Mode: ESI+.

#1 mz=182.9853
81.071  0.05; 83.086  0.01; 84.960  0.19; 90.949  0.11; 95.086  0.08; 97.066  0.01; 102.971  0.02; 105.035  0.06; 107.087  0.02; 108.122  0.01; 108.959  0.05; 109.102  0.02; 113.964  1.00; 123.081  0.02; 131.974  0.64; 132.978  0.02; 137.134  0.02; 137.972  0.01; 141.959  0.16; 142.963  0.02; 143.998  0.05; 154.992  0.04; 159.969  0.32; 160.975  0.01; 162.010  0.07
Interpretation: Reads as inorganic or metal-containing ion. (p = 0.80). Observed at 367 s.

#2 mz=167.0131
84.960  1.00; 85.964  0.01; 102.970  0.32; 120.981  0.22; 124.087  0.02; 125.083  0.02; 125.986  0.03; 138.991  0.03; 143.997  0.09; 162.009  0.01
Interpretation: Reads as inorganic or metal-containing ion. (p = 0.80). Observed at 367 s.

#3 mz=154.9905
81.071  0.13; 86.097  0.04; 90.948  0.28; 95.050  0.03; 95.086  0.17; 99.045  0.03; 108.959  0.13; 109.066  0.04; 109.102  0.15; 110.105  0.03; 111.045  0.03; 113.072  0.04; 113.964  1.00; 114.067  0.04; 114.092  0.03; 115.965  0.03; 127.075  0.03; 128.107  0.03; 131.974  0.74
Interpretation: Reads as iron adduct ion (FeC4H7N2O+). (p = 0.92). Observed at 368 s.

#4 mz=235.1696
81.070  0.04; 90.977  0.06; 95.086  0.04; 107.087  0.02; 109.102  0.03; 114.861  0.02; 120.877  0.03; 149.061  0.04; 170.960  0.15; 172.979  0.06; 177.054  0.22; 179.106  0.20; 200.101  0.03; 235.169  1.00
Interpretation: Composition C15H23O2+; not identified further. A better scan would help confirm this. Observed at 369 s.

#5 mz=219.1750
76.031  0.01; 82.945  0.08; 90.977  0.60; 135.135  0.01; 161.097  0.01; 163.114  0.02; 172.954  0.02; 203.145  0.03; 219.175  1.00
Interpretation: Ion formula probably C15H23O+. Observed at 369 s.

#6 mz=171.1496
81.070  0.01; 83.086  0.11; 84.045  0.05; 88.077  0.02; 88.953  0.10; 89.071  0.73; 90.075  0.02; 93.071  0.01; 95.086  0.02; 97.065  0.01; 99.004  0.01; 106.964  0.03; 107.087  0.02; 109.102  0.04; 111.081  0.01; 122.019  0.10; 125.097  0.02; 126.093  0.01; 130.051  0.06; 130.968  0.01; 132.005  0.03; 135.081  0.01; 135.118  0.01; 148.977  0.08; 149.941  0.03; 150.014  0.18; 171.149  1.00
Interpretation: Likely formula C9H18N2O ([M+H]+, ion C9H19N2O+). (p = 0.77). Observed at 370 s.
Peak assignments: 83.086: C6H11+ (C3H8N2O lost); 84.045: C4H6NO+ (C5H13N lost); 89.071: C3H9N2O+ (C6H10 lost); 109.102: C8H13+ (CH6N2O lost); 171.149: precursor

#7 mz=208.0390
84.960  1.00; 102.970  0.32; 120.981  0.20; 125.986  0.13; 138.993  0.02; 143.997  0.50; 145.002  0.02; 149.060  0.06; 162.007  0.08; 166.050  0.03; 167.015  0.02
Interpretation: Reads as calcium adduct ion (CaC7H10N3O2+). (p = 0.80). Observed at 371 s.

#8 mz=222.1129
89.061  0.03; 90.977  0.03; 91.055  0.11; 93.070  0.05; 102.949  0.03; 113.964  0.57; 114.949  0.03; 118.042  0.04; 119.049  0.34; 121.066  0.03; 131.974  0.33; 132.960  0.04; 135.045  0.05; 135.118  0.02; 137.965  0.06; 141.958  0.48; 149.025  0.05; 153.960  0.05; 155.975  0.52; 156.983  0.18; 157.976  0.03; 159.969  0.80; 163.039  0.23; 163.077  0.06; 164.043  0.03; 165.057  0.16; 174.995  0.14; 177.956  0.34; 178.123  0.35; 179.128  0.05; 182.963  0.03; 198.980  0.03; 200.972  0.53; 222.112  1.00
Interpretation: Ion formula probably C12H16NO3+. This spectrum alone may not be enough to confirm it. Much of the strong signal is not assigned to this ion. Observed at 371 s.

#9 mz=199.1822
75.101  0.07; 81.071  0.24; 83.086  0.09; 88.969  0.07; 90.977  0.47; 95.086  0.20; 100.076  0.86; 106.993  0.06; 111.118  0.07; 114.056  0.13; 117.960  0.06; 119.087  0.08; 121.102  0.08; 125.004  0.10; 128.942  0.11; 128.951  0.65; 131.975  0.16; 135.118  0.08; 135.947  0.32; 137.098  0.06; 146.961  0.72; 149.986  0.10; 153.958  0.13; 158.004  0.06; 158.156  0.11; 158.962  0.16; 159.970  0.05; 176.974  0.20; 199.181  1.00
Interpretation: Ion formula probably C11H23N2O+. This spectrum alone may not be enough to confirm it. Much of the strong signal is not assigned to this ion. Observed at 372 s.

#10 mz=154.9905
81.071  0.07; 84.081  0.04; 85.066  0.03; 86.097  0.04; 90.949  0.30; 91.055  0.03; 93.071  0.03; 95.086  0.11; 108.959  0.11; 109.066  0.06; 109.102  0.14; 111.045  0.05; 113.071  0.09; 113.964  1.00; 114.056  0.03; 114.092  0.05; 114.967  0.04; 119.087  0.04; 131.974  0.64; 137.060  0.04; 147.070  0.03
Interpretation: Reads as iron adduct ion (FeC4H7N2O+). (p = 0.92). Observed at 373 s.

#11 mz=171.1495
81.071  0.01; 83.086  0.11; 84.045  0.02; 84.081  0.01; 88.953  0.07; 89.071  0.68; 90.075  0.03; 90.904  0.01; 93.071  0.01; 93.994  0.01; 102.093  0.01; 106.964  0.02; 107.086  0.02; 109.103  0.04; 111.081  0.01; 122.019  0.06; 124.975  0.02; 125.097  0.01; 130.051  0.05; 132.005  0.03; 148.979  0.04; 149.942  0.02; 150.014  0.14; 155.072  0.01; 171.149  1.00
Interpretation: Likely formula C9H18N2O ([M+H]+, ion C9H19N2O+). A better scan would help confirm this. (p = 0.75). Observed at 376 s.
Peak assignments: 83.086: C6H11+ (C3H8N2O lost); 89.071: C3H9N2O+ (C6H10 lost); 109.103: C8H13+ (CH6N2O lost); 171.149: precursor

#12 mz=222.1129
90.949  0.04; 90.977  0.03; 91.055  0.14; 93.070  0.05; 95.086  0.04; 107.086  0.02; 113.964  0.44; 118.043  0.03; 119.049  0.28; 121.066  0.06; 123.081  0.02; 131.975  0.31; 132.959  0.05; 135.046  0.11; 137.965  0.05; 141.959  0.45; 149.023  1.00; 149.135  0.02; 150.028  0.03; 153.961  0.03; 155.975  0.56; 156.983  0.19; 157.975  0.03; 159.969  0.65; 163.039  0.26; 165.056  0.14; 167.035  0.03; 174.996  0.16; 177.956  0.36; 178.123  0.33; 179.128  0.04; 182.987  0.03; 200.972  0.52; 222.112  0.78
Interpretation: Ion formula probably C12H16NO3+. This spectrum alone may not be enough to confirm it. Much of the strong signal is not assigned to this ion. Observed at 377 s.

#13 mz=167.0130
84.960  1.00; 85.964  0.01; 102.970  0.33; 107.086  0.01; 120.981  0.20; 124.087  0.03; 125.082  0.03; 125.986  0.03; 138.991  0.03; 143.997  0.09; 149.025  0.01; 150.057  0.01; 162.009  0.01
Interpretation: Reads as inorganic or metal-containing ion. (p = 0.80). Observed at 379 s.

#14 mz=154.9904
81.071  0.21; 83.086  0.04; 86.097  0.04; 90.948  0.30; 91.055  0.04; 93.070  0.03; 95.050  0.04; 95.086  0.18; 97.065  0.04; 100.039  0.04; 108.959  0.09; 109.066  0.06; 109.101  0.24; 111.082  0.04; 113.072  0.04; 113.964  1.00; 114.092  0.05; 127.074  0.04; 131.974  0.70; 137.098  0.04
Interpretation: Reads as iron adduct ion (FeC4H7N2O+). (p = 0.92). Observed at 380 s.

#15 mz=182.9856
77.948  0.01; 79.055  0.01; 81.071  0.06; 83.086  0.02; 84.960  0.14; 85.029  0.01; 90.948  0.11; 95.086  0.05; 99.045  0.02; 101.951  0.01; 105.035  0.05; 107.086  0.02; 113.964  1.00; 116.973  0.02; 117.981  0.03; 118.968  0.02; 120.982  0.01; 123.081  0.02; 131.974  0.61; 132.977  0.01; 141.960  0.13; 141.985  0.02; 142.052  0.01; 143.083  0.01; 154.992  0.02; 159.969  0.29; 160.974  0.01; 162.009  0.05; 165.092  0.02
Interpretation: Reads as inorganic or metal-containing ion. (p = 0.80). Observed at 382 s.

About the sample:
Mass spectrometer: Q Exactive
Sample: run type: blank
Title: hair follicles propimycin detection
MassIVE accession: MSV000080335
